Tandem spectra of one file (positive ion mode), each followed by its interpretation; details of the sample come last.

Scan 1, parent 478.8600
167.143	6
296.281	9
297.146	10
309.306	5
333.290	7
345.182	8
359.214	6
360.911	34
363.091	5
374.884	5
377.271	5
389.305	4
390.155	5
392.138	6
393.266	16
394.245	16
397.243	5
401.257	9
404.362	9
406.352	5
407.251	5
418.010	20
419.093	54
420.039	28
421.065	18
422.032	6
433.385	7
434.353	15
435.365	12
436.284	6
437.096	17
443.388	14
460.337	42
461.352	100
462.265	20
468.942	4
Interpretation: Reads as inorganic or metal-containing ion. A better scan would help confirm this. RT 87.3 min.

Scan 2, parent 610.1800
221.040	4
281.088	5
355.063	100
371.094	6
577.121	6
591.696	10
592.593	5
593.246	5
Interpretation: Reads as siloxane background ion. A better scan would help confirm this. RT 87.4 min.

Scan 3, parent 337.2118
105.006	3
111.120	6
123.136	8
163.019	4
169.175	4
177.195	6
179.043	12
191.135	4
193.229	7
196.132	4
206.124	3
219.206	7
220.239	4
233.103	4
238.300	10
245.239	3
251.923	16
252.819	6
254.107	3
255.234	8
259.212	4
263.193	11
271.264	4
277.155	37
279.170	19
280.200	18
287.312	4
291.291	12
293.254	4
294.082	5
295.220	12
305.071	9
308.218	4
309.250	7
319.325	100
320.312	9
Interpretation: Ion formula probably C18H29N2O4+. Much of the strong signal is not assigned to this ion. RT 87.5 min.

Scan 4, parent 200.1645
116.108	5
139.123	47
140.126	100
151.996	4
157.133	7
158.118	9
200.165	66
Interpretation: Ion formula probably C11H22NO2+. A better scan would help confirm this. RT 87.6 min.

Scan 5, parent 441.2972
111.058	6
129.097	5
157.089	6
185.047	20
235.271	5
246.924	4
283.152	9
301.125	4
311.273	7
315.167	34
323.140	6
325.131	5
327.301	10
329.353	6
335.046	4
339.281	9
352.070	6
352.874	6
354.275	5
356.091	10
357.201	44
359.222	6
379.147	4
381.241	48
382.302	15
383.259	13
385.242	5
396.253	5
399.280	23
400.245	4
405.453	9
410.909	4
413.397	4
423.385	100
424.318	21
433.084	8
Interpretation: Ion formula probably C26H42NaO4+. RT 87.6 min.

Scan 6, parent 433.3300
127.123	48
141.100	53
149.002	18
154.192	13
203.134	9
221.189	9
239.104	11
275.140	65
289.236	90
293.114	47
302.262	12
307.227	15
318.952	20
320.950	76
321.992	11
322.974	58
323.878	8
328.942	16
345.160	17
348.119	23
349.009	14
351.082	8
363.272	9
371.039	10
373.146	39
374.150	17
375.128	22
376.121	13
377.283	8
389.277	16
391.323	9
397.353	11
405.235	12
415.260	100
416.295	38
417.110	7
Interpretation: Neutral losses: HCl to 397.353. Small ions: 127.123 C7H15N2+. RT 87.7 min.

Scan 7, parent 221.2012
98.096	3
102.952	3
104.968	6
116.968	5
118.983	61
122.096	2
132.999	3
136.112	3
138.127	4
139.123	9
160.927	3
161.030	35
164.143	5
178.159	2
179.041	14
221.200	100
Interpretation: Ion formula probably C14H25N2+. A better scan would help confirm this. RT 87.7 min.

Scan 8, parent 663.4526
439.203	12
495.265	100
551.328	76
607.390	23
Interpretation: Likely Tris(2,4-di-tert-butylphenyl)phosphate, CC(C)(C)c1ccc(OP(=O)(Oc2ccc(C(C)(C)C)cc2C(C)(C)C)Oc2ccc(C(C)(C)C)cc2C(C)(C)C)c(C(C)(C)C)c1 (C42H63O4P, [M+H]+). RT 87.8 min.
Candidates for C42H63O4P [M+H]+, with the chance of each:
- Tris(2,4-di-tert-butylphenyl)phosphate, CC(C)(C)c1ccc(OP(=O)(Oc2ccc(C(C)(C)C)cc2C(C)(C)C)Oc2ccc(C(C)(C)C)cc2C(C)(C)C)c(C(C)(C)C)c1 (0.80)
- tris(3,5-ditert-butylphenyl) phosphate, CC(C)(C)c1cc(OP(=O)(Oc2cc(C(C)(C)C)cc(C(C)(C)C)c2)Oc2cc(C(C)(C)C)cc(C(C)(C)C)c2)cc(C(C)(C)C)c1 (0.04)
- not listed (0.16)
Fragment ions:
- 607.390 = C38H56O4P+ loss of C4H8
- 551.328 = C34H48O4P+
- 495.265 = C30H40O4P+
- 439.203 = C26H32O4P+

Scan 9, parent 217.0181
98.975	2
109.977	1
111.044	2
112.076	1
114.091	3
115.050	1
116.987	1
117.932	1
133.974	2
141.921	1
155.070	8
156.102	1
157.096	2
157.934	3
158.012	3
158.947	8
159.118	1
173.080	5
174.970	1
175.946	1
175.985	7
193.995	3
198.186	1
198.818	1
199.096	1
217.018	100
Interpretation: Neutral losses: C3H6 to 174.970. RT 87.9 min.

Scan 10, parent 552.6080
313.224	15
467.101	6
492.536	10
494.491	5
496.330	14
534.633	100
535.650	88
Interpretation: Reads as inorganic or metal-containing ion. RT 88.0 min.

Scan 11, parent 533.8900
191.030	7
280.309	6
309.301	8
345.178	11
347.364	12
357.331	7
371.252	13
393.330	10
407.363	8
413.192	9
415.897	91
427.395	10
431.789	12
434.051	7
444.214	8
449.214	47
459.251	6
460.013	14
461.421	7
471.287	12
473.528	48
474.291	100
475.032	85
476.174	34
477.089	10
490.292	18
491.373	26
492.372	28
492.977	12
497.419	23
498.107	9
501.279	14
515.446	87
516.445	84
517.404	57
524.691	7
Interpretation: Reads as inorganic or metal-containing ion. A better scan would help confirm this. RT 88.0 min.

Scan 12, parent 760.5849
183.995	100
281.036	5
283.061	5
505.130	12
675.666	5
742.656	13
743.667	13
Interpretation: Tentatively the lipid PC 34:1 (C42H82NO8P, [M+H]+). RT 88.0 min.

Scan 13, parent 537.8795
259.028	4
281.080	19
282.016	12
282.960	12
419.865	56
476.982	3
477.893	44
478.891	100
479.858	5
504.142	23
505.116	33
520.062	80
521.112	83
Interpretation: Reads as inorganic or metal-containing ion. A better scan would help confirm this. RT 88.1 min.

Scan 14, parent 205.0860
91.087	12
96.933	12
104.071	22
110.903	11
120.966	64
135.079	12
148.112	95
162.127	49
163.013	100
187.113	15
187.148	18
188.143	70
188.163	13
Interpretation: Unknown. RT 88.1 min.

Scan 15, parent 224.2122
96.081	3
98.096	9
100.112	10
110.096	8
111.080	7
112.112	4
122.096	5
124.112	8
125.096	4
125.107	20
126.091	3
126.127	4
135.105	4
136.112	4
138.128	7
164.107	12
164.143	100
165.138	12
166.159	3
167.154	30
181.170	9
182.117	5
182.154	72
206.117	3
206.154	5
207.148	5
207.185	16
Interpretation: C13H26N3+; most likely C13H25N3 as [M+H]+. No structure assigned. RT 88.1 min.
Candidates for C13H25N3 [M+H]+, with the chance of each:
- CC(C)C1N2CC3(C)CN1CC(C)(C2)C3N (0.11)
- not listed (0.89)
Fragment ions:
- 207.185 = C13H23N2+ loss of NH3
- 181.170 = C11H21N2+ loss of C2H5N
- 167.154 = C10H19N2+ loss of C3H7N
- 165.138 = C10H17N2+ loss of C3H9N
- 164.143 = C11H18N+ loss of C2H8N2
- 138.128 = C9H16N+ loss of C4H10N2
- 125.107 = C7H13N2+ loss of C6H13N
- 124.112 = C8H14N+
- 122.096 = C8H12N+
- 110.096 = C7H12N+
- 100.112 = C6H14N+
- 98.096 = C6H12N+

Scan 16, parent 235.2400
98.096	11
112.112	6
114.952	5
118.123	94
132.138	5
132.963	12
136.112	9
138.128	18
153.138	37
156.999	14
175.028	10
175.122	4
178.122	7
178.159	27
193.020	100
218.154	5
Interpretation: Possibly a dimer of the ion at 118.123. RT 88.1 min.

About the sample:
Organism: Homo sapiens
Mass spectrometer: LTQ Orbitrap Velos
Preparation in this study: MPLEx chloroform/methanol extraction; lipid (organic) phase analysed by LC-MS/MS on LTQ Orbitrap Velos, positive mode, HSS T3 column.
Study design: Primary human airway epithelial cells were infected with icMERS-CoV or mock-infected and collected over a time course (0 to 48 h) for lipidomics. The design allows comparison of infected versus mock cells at matched time points.
Time: 0 h
Material: primary human airway epithelial cells
Extract: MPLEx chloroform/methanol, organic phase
Treatment: icMERS-CoV infection
Method: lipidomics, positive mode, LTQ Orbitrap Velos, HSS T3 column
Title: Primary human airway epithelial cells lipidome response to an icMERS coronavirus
